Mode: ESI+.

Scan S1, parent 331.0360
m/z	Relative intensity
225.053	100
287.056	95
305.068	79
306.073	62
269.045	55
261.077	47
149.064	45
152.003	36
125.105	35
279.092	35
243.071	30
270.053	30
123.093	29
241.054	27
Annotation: Small ions: 123.093 C7H11N2+. Formula: undetermined. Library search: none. Retention time: 0.5 min.

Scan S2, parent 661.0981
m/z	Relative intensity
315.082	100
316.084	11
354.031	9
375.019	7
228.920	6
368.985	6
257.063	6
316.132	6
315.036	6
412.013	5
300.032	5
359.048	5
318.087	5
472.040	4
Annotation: Candidate ion formulas, none certain: C29H25O18+ (95% of fragment height). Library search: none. Retention time: 0.5 min.

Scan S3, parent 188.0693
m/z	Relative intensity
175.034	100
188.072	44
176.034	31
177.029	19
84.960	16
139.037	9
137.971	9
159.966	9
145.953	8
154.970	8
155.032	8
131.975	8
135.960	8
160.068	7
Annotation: Best ion formula, uncertain: C9H11NNaO2+. A better scan would help confirm this. Much of the strong signal is not assigned to this ion. Retention time: 0.6 min.

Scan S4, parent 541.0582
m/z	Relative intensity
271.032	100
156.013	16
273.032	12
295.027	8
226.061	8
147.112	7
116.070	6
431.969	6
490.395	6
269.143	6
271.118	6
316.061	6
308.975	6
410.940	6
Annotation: The ion at 271.032 would be the monomer if this is a proton-bound dimer. Small ions: 147.112 C6H15N2O2+, 116.070 C5H10NO2+. Formula: undetermined. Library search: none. Retention time: 2.5 min.

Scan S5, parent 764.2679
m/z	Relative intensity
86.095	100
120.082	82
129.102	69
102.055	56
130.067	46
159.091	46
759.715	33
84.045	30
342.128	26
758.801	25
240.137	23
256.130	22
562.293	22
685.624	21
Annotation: Small ions: 120.082 C8H10N+, 102.055 C4H8NO2+, 86.095 C5H12N+. Often a marker: 120.082 (phenylalanine immonium), 86.095 (leucine or isoleucine immonium); isomers are possible. Formula: undetermined. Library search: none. Retention time: 3.6 min.

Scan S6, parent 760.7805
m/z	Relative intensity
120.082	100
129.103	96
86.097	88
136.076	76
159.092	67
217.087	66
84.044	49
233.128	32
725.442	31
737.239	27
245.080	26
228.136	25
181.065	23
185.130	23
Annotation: Small ions: 86.097 C5H12N+. Often a marker: 86.097 (leucine or isoleucine immonium); isomers are possible. Formula: undetermined. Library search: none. Retention time: 3.6 min.

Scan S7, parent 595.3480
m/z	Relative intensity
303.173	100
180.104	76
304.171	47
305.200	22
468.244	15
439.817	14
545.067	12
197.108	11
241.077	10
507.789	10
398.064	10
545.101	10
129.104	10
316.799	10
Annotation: Best ion formula, uncertain: C33H45N4O6+. The selected precursor is its M+2 isotope peak. Confidence 0.51. Retention time: 3.8 min.

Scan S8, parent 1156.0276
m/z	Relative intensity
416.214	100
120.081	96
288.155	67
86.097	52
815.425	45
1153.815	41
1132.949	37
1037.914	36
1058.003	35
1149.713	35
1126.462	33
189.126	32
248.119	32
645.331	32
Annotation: Small ions: 86.097 C5H12N+. Often a marker: 86.097 (leucine or isoleucine immonium); isomers are possible. Formula: undetermined. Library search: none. Retention time: 3.8 min.

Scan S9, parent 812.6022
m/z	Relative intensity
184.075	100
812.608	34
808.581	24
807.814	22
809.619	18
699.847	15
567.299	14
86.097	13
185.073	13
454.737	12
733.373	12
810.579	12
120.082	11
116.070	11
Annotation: Small ions: 116.070 C5H10NO2+, 86.097 C5H12N+. Formula: undetermined. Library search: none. Retention time: 4.4 min.

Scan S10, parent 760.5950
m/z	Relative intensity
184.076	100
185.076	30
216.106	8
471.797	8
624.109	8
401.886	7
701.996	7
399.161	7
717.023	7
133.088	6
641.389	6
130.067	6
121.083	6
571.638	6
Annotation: Likely formula C42H82NO8P ([M+H]+, ion C42H83NO8P+). Class: Glycerophospholipids. A better scan would help confirm this. Confidence 0.81. Retention time: 4.4 min.
Fragment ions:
- m/z 130.067 C9H8N+

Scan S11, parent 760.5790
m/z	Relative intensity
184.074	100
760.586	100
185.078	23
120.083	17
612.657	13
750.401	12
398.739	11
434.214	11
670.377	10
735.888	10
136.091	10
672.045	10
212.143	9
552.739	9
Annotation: A weak lead: PC 34:1, C42H82NO8P, [M+H]+. Confidence 0.58. Retention time: 4.5 min.
Fragment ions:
- m/z 760.586 precursor
- m/z 184.074 C5H15NO4P+
- m/z 120.083 C8H10N+

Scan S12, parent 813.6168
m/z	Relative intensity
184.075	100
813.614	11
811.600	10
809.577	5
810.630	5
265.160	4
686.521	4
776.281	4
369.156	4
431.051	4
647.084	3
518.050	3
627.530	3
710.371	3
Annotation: A weak lead: PC 38:3, C46H86NO8P, [M+H]+. The selected precursor is its M+1 isotope peak. Confidence 0.53. Retention time: 4.6 min.

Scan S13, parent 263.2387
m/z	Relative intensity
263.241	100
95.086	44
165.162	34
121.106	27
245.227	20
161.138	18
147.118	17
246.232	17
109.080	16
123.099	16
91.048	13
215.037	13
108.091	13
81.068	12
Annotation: Composition C18H31O+; not identified further. Retention time: 5.3 min.

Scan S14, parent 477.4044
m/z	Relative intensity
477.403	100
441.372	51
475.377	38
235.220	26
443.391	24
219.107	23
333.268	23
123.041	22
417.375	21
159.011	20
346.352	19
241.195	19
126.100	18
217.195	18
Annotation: Formula: undetermined. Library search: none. Retention time: 5.9 min.

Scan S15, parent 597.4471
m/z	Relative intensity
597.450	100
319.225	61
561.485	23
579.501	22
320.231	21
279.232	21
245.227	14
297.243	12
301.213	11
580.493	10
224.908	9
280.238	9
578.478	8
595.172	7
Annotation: Formula: undetermined. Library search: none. Retention time: 6.0 min.

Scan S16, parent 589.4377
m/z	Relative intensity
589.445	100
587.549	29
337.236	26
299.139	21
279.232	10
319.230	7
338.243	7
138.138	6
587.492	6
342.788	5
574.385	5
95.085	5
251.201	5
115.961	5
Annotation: Best ion formula, uncertain: C34H62NaO6+. Another ion of the same compound would help confirm this. Retention time: 6.0 min.

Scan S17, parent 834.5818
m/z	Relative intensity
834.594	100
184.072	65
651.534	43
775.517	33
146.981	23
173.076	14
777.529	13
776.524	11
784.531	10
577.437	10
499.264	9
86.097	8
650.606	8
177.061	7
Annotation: Losses from the precursor: C3H9N to 775.517. Small ions: 86.097 C5H12N+. Formula: undetermined. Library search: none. Retention time: 6.2 min.

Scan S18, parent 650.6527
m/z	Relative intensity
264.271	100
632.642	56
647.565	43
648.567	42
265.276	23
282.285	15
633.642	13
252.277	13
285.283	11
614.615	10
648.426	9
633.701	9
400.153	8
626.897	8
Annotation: A weak lead: Cer 42:1;O2, C42H83NO3, [M+H]+. A better scan would help confirm this. Confidence 0.69. Retention time: 6.8 min.
Fragment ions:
- m/z 632.642 C42H82NO2+
- m/z 285.283 C18H37O2+
- m/z 264.271 C18H34N+

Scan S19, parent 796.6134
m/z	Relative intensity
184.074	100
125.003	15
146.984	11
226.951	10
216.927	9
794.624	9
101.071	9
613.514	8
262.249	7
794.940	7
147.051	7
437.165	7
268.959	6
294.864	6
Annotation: A weak lead: PC O-38:5, C46H84NO7P, [M+H]+. The selected precursor is its M+2 isotope peak. Confidence 0.58. Retention time: 7.5 min.

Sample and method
Organism or sample type: Homo sapiens
Instrument: maXis
Study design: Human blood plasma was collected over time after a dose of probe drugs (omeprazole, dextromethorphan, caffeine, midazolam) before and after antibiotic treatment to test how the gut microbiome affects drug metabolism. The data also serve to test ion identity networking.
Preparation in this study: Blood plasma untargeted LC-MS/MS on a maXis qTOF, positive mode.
This injection: time: 120 min after dosing; material: blood plasma; method: LC-MS/MS positive mode maXis; treatment: probe drugs (omeprazole, dextromethorphan, caffeine, midazolam); clinical group: after antibiotics
Study: INN - Drug Metabolism Blood
Keywords: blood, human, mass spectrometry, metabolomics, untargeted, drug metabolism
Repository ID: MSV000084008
